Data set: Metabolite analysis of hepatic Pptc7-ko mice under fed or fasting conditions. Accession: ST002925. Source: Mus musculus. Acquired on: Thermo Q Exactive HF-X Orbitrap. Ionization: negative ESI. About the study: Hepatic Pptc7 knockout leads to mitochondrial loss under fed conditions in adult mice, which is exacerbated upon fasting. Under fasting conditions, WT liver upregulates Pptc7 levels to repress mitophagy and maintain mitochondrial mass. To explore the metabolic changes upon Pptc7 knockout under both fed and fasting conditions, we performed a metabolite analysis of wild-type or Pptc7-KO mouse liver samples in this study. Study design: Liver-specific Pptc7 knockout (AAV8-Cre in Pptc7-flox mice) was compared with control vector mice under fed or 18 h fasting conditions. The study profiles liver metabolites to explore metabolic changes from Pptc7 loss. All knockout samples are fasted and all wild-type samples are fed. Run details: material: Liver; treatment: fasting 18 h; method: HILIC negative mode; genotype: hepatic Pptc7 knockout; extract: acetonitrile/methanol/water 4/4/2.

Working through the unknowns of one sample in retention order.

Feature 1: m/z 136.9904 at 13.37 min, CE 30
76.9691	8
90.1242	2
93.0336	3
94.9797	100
Reads as inorganic or metal-containing ion.

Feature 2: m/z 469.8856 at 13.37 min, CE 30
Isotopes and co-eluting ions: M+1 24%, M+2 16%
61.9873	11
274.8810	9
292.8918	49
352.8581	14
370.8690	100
Reads as inorganic or metal-containing ion.

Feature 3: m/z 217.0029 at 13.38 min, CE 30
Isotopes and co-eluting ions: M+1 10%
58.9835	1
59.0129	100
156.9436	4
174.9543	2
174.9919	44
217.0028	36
Formula candidates: C4H11O6P2- 0.18. Neutral losses: C2H2O to 174.9919.

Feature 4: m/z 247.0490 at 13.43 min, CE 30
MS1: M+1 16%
59.0127	2
78.9127	2
78.9582	100	O3P- metaphosphate
79.0026	2
96.9688	23	H2O4P- dihydrogen phosphate
112.1035	2
124.9194	2
146.8204	2
150.0553	4
172.9575	2
212.0117	3
218.0225	5	C7H9NO5P- (loss of CH3N)
227.8272	3
227.8382	2
230.0224	80	C8H9NO5P- (loss of NH3)
Likely pyridoxamine phosphate, Cc1ncc(COP(=O)(O)O)c(CN)c1O (C8H13N2O5P, [M-H]-). Class: Pyridines and derivatives.
Ranked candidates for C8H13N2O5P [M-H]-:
- 82% pyridoxamine phosphate, Cc1ncc(COP(=O)(O)O)c(CN)c1O
- 18% none of these

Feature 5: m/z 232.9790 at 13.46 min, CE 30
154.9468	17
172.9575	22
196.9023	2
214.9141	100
Reads as inorganic or metal-containing ion. The spectrum may be mixed.

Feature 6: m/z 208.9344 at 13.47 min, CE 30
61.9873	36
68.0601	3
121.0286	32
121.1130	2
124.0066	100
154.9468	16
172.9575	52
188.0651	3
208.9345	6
Reads as metal adduct ion.

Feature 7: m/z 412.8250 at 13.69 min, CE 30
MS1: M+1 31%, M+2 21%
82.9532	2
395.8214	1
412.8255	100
Reads as inorganic or metal-containing ion. This scan alone may not settle the call.

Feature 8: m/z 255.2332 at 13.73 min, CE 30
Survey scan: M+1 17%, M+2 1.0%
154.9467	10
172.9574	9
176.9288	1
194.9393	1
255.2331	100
Best ion formula, uncertain: C16H31O2-.
